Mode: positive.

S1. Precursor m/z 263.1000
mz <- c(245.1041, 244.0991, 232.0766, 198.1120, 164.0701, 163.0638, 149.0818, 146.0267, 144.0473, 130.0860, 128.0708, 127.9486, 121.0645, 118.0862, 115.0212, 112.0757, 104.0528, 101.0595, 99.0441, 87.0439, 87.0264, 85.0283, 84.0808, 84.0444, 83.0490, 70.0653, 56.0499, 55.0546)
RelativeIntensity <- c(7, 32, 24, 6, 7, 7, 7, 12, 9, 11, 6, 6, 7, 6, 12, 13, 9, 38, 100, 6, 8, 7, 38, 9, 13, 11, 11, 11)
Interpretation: By mass alone: 128.0708 C6H10NO2+, 118.0862 C5H12NO2+, 112.0757 C6H10NO+, 99.0441 C5H7O2+, 87.0439 C4H7O2+, 85.0283 C4H5O2+, 84.0808 C5H10N+, 84.0444 C4H6NO+, 83.0490 C5H7O+, 70.0653 C4H8N+, 56.0499 C3H6N+, 55.0546 C4H7+. RT 0.5 min.

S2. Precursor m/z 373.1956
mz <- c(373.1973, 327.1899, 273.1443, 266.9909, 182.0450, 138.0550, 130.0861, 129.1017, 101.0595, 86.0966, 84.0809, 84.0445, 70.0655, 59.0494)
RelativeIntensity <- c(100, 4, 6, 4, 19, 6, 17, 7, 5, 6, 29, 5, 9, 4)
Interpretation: Losses from the precursor: CH2O2 to 327.1899. By mass alone: 138.0550 C7H8NO2+, 130.0861 C6H12NO2+, 86.0966 C5H12N+, 84.0809 C5H10N+, 84.0445 C4H6NO+, 70.0655 C4H8N+, 59.0494 C3H7O+. RT 0.5 min.

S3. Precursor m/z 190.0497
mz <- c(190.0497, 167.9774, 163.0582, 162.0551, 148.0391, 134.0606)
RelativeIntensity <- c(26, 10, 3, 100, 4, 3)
annotation <- c("C10H8NO3+ (precursor)", NA, NA, "C9H8NO2+ (CO lost)", NA, NA)
Interpretation: [M+H]+ of C10H7NO3; a weak lead is Kynurenic acid, O=C(O)c1cc(=O)c2ccccc2[nH]1 or something close to it. Class: Quinolines and derivatives. RT 1.7 min.
Structure candidates for C10H7NO3 [M+H]+, most likely first: Kynurenic acid, O=C(O)c1cc(=O)c2ccccc2[nH]1 (27%); 8-hydroxy-2-quinolinecarboxylic acid, O=C(O)c1ccc2cccc(O)c2n1 (5%); not listed (68%)

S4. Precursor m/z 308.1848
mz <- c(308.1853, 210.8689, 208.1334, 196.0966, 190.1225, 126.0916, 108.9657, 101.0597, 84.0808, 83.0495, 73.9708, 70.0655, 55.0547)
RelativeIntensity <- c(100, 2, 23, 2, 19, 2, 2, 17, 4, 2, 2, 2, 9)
annotation <- c("C17H26NO4+ (precursor)", NA, "C12H18NO2+", "C10H14NO3+", "C12H16NO+", "C7H12NO+", NA, "C5H9O2+", "C5H10N+", "C5H7O+", NA, "C4H8N+", "C4H7+")
Interpretation: Tentative composition C17H26NO4+. RT 2.6 min.

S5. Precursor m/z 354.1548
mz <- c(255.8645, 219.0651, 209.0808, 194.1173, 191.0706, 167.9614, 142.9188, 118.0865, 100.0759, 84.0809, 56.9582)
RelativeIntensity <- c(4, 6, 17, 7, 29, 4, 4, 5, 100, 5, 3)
annotation <- c(NA, "C12H11O4+", "C11H13O4+", "C11H16NO2+", "C11H11O3+", NA, NA, "C5H12NO2+", "C5H10NO+", "C5H10N+", NA)
Interpretation: Likely formula C17H23NO7 ([M+H]+, ion C17H24NO7+). Class: Carboxylic acids and derivatives. RT 3.0 min.

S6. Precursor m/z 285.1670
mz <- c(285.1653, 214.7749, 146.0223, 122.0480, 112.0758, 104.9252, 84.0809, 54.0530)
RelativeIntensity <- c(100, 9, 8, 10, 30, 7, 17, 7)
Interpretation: By mass alone: 112.0758 C6H10NO+, 84.0809 C5H10N+. RT 3.1 min.

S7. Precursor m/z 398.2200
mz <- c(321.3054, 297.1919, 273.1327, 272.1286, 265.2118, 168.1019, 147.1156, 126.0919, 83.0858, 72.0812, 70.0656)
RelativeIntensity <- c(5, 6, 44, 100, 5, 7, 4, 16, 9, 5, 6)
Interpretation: By mass alone: 126.0919 C7H12NO+, 83.0858 C6H11+, 72.0812 C4H10N+, 70.0656 C4H8N+. RT 4.5 min.

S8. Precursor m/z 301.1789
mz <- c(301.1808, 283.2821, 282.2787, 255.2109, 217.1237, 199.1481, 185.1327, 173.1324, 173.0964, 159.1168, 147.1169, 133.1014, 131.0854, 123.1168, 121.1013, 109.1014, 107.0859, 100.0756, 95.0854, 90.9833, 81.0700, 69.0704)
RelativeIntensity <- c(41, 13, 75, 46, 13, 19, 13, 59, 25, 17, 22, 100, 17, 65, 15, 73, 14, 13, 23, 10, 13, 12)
annotation <- c("C19H25O3+ (precursor)", NA, NA, NA, NA, "C15H19+", "C14H17+", "C13H17+", "C12H13O+", "C12H15+", "C11H15+", "C10H13+", "C10H11+", "C9H15+", "C9H13+", "C8H13+", "C8H11+", NA, "C7H11+", NA, "C6H9+", "C5H9+")
Interpretation: Tentative composition C19H25O3+. RT 5.8 min.

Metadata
Species: Rattus norvegicus
MS platform: Q Exactive
Preparation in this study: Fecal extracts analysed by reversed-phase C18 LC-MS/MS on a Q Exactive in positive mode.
Material: feces
Treatment: prebiotic diet
Title: ONR Primary - Rat - fecal
Tags: ONR, Stool, metabolomics, sleep, GNPS
Repository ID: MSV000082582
